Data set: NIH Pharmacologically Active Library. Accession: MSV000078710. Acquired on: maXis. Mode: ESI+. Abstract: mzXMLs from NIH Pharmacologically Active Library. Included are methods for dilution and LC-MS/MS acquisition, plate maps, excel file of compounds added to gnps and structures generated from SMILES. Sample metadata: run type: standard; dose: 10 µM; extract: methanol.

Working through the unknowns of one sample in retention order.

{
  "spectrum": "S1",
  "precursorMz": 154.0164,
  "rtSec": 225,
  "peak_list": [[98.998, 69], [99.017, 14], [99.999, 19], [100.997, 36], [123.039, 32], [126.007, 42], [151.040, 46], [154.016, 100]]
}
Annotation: Probably not a sample metabolite as such: calcium adduct ion, CaC5H8NO2+.

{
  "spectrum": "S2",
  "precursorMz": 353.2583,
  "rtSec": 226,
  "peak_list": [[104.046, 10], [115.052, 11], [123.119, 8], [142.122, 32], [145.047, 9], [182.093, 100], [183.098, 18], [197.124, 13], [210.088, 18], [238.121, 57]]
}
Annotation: Ion formula C23H33N2O+; adduct and structure open. Much of the strong signal is not assigned to this ion.

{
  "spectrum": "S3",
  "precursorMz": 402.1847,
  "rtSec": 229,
  "peak_list": [[96.080, 40, "C6H10N+"], [220.056, 52, "C15H7FN+"], [233.070, 43, "C12H10FN2O2+"], [245.062, 42, "C14H10FO3+"], [259.088, 49], [261.062, 43], [261.106, 100, "C19H14F+"], [358.183, 46], [364.164, 46], [384.167, 86, "C21H23FN3O3+ (H2O lost)"]]
}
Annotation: [M+H]+ of C21H24FN3O4; best candidate, uncertain: moxifloxacin, COc1c(N2CC3CCCNC3C2)c(F)cc2c(=O)c(C(=O)O)cn(C3CC3)c12. Class: Quinolines and derivatives.
Ranked candidates for C21H24FN3O4 [M+H]+: moxifloxacin, COc1c(N2CC3CCCNC3C2)c(F)cc2c(=O)c(C(=O)O)cn(C3CC3)c12 0.61 | COc1c(N2CCC(C3(N)CC3)C2)ccc2c(=O)c(C(=O)O)cn(C3CC3F)c12 0.04 | COc1cc2c(=O)c(C(=O)O)cn(C3CC3)c2c(F)c1N1CC2CCCNC2C1 0.03 | something else 0.32

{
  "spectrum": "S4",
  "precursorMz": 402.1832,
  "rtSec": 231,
  "peak_list": [[177.045, 74], [205.075, 78], [232.077, 66, "C13H11FNO2+"], [233.075, 77], [245.070, 72, "C13H10FN2O2+"], [246.077, 73, "C13H12NO4+"], [260.062, 75], [261.104, 84], [305.089, 100, "C15H14FN2O4+ (C6H11N lost)"], [312.153, 67, "C18H19FN3O+ (C3H6O3 lost)"]]
}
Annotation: [M+H]+ of C21H24FN3O4; best candidate, uncertain: moxifloxacin, COc1c(N2CC3CCCNC3C2)c(F)cc2c(=O)c(C(=O)O)cn(C3CC3)c12. Class: Quinolines and derivatives.
Ranked candidates for C21H24FN3O4 [M+H]+: moxifloxacin, COc1c(N2CC3CCCNC3C2)c(F)cc2c(=O)c(C(=O)O)cn(C3CC3)c12 0.61 | COc1cc2c(=O)c(C(=O)O)cn(C3CC3)c2c(F)c1N1CC2CCCNC2C1 0.07 | something else 0.32

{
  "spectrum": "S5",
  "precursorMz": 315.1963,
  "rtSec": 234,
  "peak_list": [[117.069, 100, "C9H9+"], [119.082, 75], [129.068, 54, "C10H9+"], [141.064, 65], [142.077, 56], [145.100, 75, "C11H13+"], [153.066, 56], [169.097, 62], [184.123, 56], [195.114, 61, "C15H15+"]]
}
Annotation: Best ion formula, uncertain: C20H27O3+.

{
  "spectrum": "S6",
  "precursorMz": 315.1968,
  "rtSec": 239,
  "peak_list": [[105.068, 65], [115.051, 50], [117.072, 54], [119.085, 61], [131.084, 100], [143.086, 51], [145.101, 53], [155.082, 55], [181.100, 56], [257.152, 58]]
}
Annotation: Ion formula C20H27O3+; adduct and structure open. Much of the strong signal is not assigned to this ion.

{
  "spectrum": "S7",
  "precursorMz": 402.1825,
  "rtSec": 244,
  "peak_list": [[78.101, 34], [125.012, 30], [141.010, 100, "C5H2FN2O2+"], [180.048, 31], [217.077, 31], [260.062, 33], [261.104, 72], [296.138, 30], [323.004, 33], [358.189, 33, "C20H25FN3O2+ (CO2 lost)"]]
}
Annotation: [M+H]+ of C21H24FN3O4; best candidate, uncertain: moxifloxacin, COc1c(N2CC3CCCNC3C2)c(F)cc2c(=O)c(C(=O)O)cn(C3CC3)c12. Class: Quinolines and derivatives.
Ranked candidates for C21H24FN3O4 [M+H]+: moxifloxacin, COc1c(N2CC3CCCNC3C2)c(F)cc2c(=O)c(C(=O)O)cn(C3CC3)c12 0.61 | COc1cc2c(=O)c(C(=O)O)cn(C3CC3)c2c(F)c1N1CC2CCCNC2C1 0.08 | something else 0.31

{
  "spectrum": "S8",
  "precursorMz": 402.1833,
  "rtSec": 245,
  "peak_list": [[125.015, 54, "C5H2FN2O+"], [141.013, 100], [184.985, 32], [189.044, 34], [231.076, 34], [245.075, 46, "C18H10F+"], [259.078, 31], [281.014, 45], [322.031, 29], [402.182, 29, "C21H25FN3O4+ (precursor)"]]
}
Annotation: [M+H]+ of C21H24FN3O4; best candidate, uncertain: moxifloxacin, COc1c(N2CC3CCCNC3C2)c(F)cc2c(=O)c(C(=O)O)cn(C3CC3)c12.
Ranked candidates for C21H24FN3O4 [M+H]+: moxifloxacin, COc1c(N2CC3CCCNC3C2)c(F)cc2c(=O)c(C(=O)O)cn(C3CC3)c12 0.61 | COc1cc2c(=O)c(C(=O)O)cn(C3CC3)c2c(F)c1N1CC2CCCNC2C1 0.07 | something else 0.32

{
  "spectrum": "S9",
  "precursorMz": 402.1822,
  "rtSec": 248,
  "peak_list": [[141.011, 100, "C5H2FN2O2+"], [217.045, 63], [229.082, 45], [232.060, 67, "C12H10NO4+"], [234.093, 44], [237.961, 46], [261.107, 50, "C19H14F+"], [284.198, 49], [295.025, 49], [384.170, 68, "C21H23FN3O3+ (H2O lost)"]]
}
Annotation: [M+H]+ of C21H24FN3O4; best candidate, uncertain: moxifloxacin, COc1c(N2CC3CCCNC3C2)c(F)cc2c(=O)c(C(=O)O)cn(C3CC3)c12. Class: Quinolines and derivatives.
Ranked candidates for C21H24FN3O4 [M+H]+: moxifloxacin, COc1c(N2CC3CCCNC3C2)c(F)cc2c(=O)c(C(=O)O)cn(C3CC3)c12 0.61 | COc1cc2c(=O)c(C(=O)O)cn(C3CC3)c2c(F)c1N1CC2CCCNC2C1 0.07 | something else 0.32

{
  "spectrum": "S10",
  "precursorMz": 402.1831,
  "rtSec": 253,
  "peak_list": [[109.103, 53], [141.011, 100], [142.018, 53], [208.133, 48], [233.074, 54, "C12H10FN2O2+"], [246.070, 49], [261.106, 68, "C19H14F+"], [261.865, 54], [384.169, 65, "C21H23FN3O3+ (H2O lost)"], [385.180, 64]]
}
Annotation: Ion formula C21H25FN3O4+; adduct and structure open.

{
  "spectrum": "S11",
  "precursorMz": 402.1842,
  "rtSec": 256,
  "peak_list": [[96.088, 37], [212.100, 35], [231.072, 34], [237.022, 33], [241.073, 35], [247.089, 44], [260.064, 40, "C12H10N3O4+"], [261.102, 100, "C14H14FN2O2+"], [302.121, 33], [358.188, 34, "C20H25FN3O2+ (CO2 lost)"]]
}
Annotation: [M+H]+ of C21H24FN3O4; best candidate, uncertain: moxifloxacin, COc1c(N2CC3CCCNC3C2)c(F)cc2c(=O)c(C(=O)O)cn(C3CC3)c12. Class: Quinolines and derivatives.
Ranked candidates for C21H24FN3O4 [M+H]+: moxifloxacin, COc1c(N2CC3CCCNC3C2)c(F)cc2c(=O)c(C(=O)O)cn(C3CC3)c12 0.61 | COc1cc2c(=O)c(C(=O)O)cn(C3CC3)c2c(F)c1N1CC2CCCNC2C1 0.07 | something else 0.32

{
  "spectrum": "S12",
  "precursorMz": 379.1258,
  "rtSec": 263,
  "peak_list": [[246.011, 19], [246.032, 29], [256.950, 18], [301.094, 34, "C14H13F4N2O+ (C3H4F2 lost)"], [302.031, 25], [313.074, 23], [321.104, 26], [361.111, 100, "C17H15F6N2+ (H2O lost)"], [362.118, 32], [379.121, 29, "C17H17F6N2O+ (precursor)"]]
}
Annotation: [M+H]+ of C17H16F6N2O; best candidate, uncertain: mefloquine, OC(c1cc(C(F)(F)F)nc2c(C(F)(F)F)cccc12)C1CCCCN1. Class: Quinolines and derivatives.
Ranked candidates for C17H16F6N2O [M+H]+: mefloquine, OC(c1cc(C(F)(F)F)nc2c(C(F)(F)F)cccc12)C1CCCCN1 0.61 | something else 0.39

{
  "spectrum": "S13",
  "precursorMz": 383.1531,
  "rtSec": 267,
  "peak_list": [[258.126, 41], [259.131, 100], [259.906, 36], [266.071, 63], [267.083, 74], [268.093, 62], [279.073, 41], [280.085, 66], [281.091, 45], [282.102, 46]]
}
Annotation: C22H24ClN2O2+; most likely C22H23ClN2O2 as [M+H]+. No structure assigned.

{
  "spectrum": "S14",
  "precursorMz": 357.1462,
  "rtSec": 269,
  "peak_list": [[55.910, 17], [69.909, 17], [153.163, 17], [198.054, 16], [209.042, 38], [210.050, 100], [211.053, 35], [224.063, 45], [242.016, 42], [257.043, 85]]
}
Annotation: [M+H]+ of C20H24N2S2; best candidate, uncertain: Methiothepin, CSc1ccc2c(c1)C(N1CCN(C)CC1)Cc1ccccc1S2. Much of the strong signal is not assigned to this ion.

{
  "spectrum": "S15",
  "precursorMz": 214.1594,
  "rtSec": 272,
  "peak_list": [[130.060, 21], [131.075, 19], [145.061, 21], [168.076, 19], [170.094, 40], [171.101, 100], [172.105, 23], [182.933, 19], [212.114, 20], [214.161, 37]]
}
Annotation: Best ion formula, uncertain: C15H20N+. A better scan would help confirm this. Much of the strong signal is not assigned to this ion.

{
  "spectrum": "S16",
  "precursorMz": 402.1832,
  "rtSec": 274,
  "peak_list": [[148.128, 42], [179.029, 51], [193.040, 43], [205.049, 49, "C11H9O4+"], [249.142, 45, "C14H18FN2O+"], [262.132, 40], [270.142, 52], [305.089, 58, "C15H14FN2O4+ (C6H11N lost)"], [305.873, 43], [384.165, 100]]
}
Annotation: Best ion formula, uncertain: C21H25FN3O4+. Class: Quinolines and derivatives.

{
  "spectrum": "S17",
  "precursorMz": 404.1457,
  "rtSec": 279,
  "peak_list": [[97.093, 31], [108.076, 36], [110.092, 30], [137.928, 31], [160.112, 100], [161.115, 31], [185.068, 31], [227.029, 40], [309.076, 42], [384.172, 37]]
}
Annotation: Ion formula C20H20F6NO+; adduct and structure open. A better scan would help confirm this. Much of the strong signal is not assigned to this ion.

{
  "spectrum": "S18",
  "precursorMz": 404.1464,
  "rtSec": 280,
  "peak_list": [[128.060, 10], [132.080, 21], [160.110, 100, "C11H14N+ (piece *C1CCCNC1c1ccccc1)"], [161.114, 13], [202.045, 9], [227.026, 61, "C9H5F6+ (piece *Cc1cc(C(F)(F)F)cc(C(F)(F)F)c1)"], [228.029, 12], [246.057, 10], [317.076, 12, "C16H11F6+ (C4H9NO lost)"], [404.141, 9, "C20H20F6NO+ (precursor)"]]
}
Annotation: [M+H]+ of C20H19F6NO, probably FC(F)(F)c1cc(COC2CCCNC2c2ccccc2)cc(C(F)(F)F)c1.
Ranked candidates for C20H19F6NO [M+H]+: FC(F)(F)c1cc(COC2CCCNC2c2ccccc2)cc(C(F)(F)F)c1 0.83 | something else 0.17

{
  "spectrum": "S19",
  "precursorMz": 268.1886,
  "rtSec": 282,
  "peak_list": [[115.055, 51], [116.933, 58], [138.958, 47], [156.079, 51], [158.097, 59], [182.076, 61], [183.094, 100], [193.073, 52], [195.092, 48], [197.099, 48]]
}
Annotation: Best ion formula, uncertain: C15H26NO3+. A better scan would help confirm this. Much of the strong signal is not assigned to this ion.

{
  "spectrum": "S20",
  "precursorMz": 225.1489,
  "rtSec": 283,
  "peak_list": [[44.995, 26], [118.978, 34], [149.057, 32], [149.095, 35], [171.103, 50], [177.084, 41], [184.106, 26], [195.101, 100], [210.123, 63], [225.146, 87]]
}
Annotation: Best ion formula, uncertain: C13H21O3+.

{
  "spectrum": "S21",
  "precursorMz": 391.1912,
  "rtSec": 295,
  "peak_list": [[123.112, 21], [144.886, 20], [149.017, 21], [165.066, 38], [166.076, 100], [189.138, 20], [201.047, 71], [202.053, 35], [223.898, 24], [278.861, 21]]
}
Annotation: [M+H]+ of C25H27ClN2; best candidate, uncertain: Meclizine, Cc1cccc(CN2CCN(C(c3ccccc3)c3ccc(Cl)cc3)CC2)c1.

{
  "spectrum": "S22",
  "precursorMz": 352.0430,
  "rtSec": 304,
  "peak_list": [[109.006, 8], [115.030, 100], [116.030, 12], [122.883, 9], [141.011, 56, "C5H5N2OS+"], [142.016, 25], [143.007, 12, "C4H3N2O4+"], [146.062, 8], [153.000, 13, "C7H5O2S+"], [210.090, 8]]
}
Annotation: [M+H]+ of C14H13N3O4S2; best candidate, uncertain: Meloxicam, Cc1cnc(NC(=O)C2=C(O)c3ccccc3S(=O)(=O)N2C)s1. Class: Benzothiazines.
Ranked candidates for C14H13N3O4S2 [M+H]+: Meloxicam, Cc1cnc(NC(=O)C2=C(O)c3ccccc3S(=O)(=O)N2C)s1 0.85 | something else 0.15

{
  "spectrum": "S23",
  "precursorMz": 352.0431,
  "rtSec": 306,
  "peak_list": [[58.897, 9], [109.012, 9], [114.976, 7], [115.030, 100], [118.024, 7], [137.008, 7, "C4H9OS2+"], [141.010, 77, "C5H5N2OS+ (piece *C(=O)Nc1ncc(C)s1)"], [164.016, 12, "C8H6NOS+"], [169.995, 8, "C3H8NO3S2+"], [266.884, 7]]
}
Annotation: [M+H]+ of C14H13N3O4S2, probably Meloxicam, Cc1cnc(NC(=O)C2=C(O)c3ccccc3S(=O)(=O)N2C)s1. Class: Benzothiazines.
Ranked candidates for C14H13N3O4S2 [M+H]+: Meloxicam, Cc1cnc(NC(=O)C2=C(O)c3ccccc3S(=O)(=O)N2C)s1 0.79 | Cc1csc(NC(=O)C2=C(O)c3ccccc3S(=O)(=O)N2C)n1 0.04 | something else 0.17

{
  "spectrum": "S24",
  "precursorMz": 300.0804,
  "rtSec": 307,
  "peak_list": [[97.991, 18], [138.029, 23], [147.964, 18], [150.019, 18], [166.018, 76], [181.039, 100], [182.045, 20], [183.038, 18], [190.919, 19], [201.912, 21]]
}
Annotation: [M+H]+ of C15H13N3O2S; best candidate, uncertain: Frentizole, COc1ccc2nc(NC(=O)Nc3ccccc3)sc2c1.

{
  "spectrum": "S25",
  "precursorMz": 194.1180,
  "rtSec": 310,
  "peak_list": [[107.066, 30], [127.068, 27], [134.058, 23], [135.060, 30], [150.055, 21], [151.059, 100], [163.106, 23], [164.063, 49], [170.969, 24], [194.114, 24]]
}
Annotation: C11H16NO2+; most likely C11H15NO2 as [M+H]+. No structure assigned. Much of the strong signal is not assigned to this ion.

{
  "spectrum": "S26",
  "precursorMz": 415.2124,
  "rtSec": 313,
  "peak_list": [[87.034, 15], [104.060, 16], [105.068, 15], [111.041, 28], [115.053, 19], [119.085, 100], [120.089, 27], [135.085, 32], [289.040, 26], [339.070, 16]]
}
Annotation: Best ion formula, uncertain: C22H32NaO6+. A better scan would help confirm this.

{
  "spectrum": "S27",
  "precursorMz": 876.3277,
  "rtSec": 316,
  "peak_list": [[105.031, 15], [255.134, 6, "C15H20NaO2+"], [308.087, 100], [309.091, 26], [409.155, 7], [469.185, 11], [531.196, 30], [532.206, 18], [591.220, 13], [592.222, 6]]
}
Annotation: [M+Na]+ of C47H51NO14; probably Paclitaxel, CC(=O)OC1C(=O)C2(C)C(O)CC3OCC3(OC(C)=O)C2C(OC(=O)c2ccccc2)C2(O)CC(OC(=O)C(O)C(NC(=O)c3ccccc3)c3ccccc3)C(C)=C1C2(C)C or a near isomer. Class: Prenol lipids.
Ranked candidates for C47H51NO14 [M+Na]+: Paclitaxel, CC(=O)OC1C(=O)C2(C)C(O)CC3OCC3(OC(C)=O)C2C(OC(=O)c2ccccc2)C2(O)CC(OC(=O)C(O)C(NC(=O)c3ccccc3)c3ccccc3)C(C)=C1C2(C)C 0.25 | CC(=O)OC1C(=O)C2(C)CC(O)C3OCC3(OC(C)=O)C2C(OC(=O)c2ccccc2)C2(O)CC(OC(=O)C(O)C(NC(=O)c3ccccc3)c3ccccc3)C(C)=C1C2(C)C 0.11 | CC(=O)OC1CC2OCC2(OC(C)=O)C2C(OC(=O)c3ccccc3)C3(O)CC(OC(=O)C(O)C(NC(=O)c4ccccc4)c4ccccc4)C(C)=C(C(O)C(=O)C12C)C3(C)C 0.06 | CC(=O)OC1C(=O)C2(C)C(O)CC3OCC3(OC(C)=O)C2C(C(=O)Oc2ccccc2)C2(O)CC(OC(=O)C(O)C(NC(=O)c3ccccc3)c3ccccc3)C(C)=C1C2(C)C 0.05 | CC(=O)OC1C(=O)C2(C)C(O)CC3OCC3(OC(=O)c3ccccc3)C2C(OC(C)=O)C2(O)CC(OC(=O)C(O)C(NC(=O)c3ccccc3)c3ccccc3)C(C)=C1C2(C)C 0.03 | something else 0.50

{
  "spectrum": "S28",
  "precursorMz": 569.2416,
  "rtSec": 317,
  "peak_list": [[105.034, 72, "C7H5O+"], [121.065, 66, "C8H9O+"], [133.066, 52], [135.081, 66, "C9H11O+"], [175.075, 65, "C11H11O2+"], [197.095, 49, "C14H13O+"], [197.128, 100], [209.095, 50, "C15H13O+"], [213.092, 49, "C14H13O2+"], [223.109, 46, "C16H15O+"]]
}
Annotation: Best ion formula, uncertain: C31H37O10+.

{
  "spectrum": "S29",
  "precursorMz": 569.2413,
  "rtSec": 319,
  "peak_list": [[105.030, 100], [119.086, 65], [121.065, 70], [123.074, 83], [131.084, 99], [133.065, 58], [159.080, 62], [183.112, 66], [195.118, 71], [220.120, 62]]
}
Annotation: Best ion formula, uncertain: C31H37O10+.

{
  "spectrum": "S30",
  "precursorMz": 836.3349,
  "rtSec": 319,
  "peak_list": [[105.032, 100, "C7H5O+"], [161.092, 33], [210.090, 40, "C14H12NO+"], [235.146, 29, "C18H19+"], [240.100, 74, "C15H14NO2+"], [251.168, 33], [253.156, 36, "C18H21O+"], [268.091, 38], [286.100, 67], [327.157, 31, "C20H23O4+"]]
}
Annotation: Tentatively Paclitaxel, CC(=O)OC1C(=O)C2(C)C(O)CC3OCC3(OC(C)=O)C2C(OC(=O)c2ccccc2)C2(O)CC(OC(=O)C(O)C(NC(=O)c3ccccc3)c3ccccc3)C(C)=C1C2(C)C or a related isomer (C47H51NO14, [M+H-H2O]+).
Ranked candidates for C47H51NO14 [M+H-H2O]+: Paclitaxel, CC(=O)OC1C(=O)C2(C)C(O)CC3OCC3(OC(C)=O)C2C(OC(=O)c2ccccc2)C2(O)CC(OC(=O)C(O)C(NC(=O)c3ccccc3)c3ccccc3)C(C)=C1C2(C)C 0.10 | something else 0.90

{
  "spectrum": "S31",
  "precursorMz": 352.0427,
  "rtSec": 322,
  "peak_list": [[109.869, 20], [115.033, 68, "C4H7N2S+ (piece *Nc1ncc(C)s1)"], [117.024, 19], [121.023, 18, "C2H5N2O4+"], [131.004, 19], [135.070, 25], [141.010, 100, "C5H5N2OS+ (piece *C(=O)Nc1ncc(C)s1)"], [143.006, 18], [152.996, 18, "C2H5N2O4S+"], [168.987, 18, "C6H5N2S2+"]]
}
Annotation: [M+H]+ of C14H13N3O4S2, probably Meloxicam, Cc1cnc(NC(=O)C2=C(O)c3ccccc3S(=O)(=O)N2C)s1. Class: Benzothiazines.
Ranked candidates for C14H13N3O4S2 [M+H]+: Meloxicam, Cc1cnc(NC(=O)C2=C(O)c3ccccc3S(=O)(=O)N2C)s1 0.79 | something else 0.21

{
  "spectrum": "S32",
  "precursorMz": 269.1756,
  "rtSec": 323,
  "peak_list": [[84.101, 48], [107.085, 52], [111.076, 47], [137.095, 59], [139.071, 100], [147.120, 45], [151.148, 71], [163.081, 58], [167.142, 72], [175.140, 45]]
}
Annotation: Best ion formula, uncertain: C15H25O4+. A better scan would help confirm this. Much of the strong signal is not assigned to this ion.

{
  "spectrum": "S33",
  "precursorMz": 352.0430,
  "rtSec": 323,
  "peak_list": [[93.998, 19], [115.030, 100], [116.033, 18], [116.108, 18], [124.999, 19, "C4HN2O3+"], [141.010, 78, "C5H5N2OS+ (piece *C(=O)Nc1ncc(C)s1)"], [142.011, 18], [142.971, 19], [223.118, 19], [252.063, 19, "C11H14N3S2+ (C3O4 lost)"]]
}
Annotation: [M+H]+ of C14H13N3O4S2, probably Meloxicam, Cc1cnc(NC(=O)C2=C(O)c3ccccc3S(=O)(=O)N2C)s1. Class: Benzothiazines.
Ranked candidates for C14H13N3O4S2 [M+H]+: Meloxicam, Cc1cnc(NC(=O)C2=C(O)c3ccccc3S(=O)(=O)N2C)s1 0.79 | Cc1csc(NC(=O)C2=C(O)c3ccccc3S(=O)(=O)N2C)n1 0.04 | something else 0.17

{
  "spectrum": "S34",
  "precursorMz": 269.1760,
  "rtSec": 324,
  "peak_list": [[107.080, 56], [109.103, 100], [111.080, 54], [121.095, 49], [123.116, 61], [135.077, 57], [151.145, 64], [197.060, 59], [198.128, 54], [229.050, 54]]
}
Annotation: Best ion formula, uncertain: C15H25O4+. A better scan would help confirm this. Much of the strong signal is not assigned to this ion.
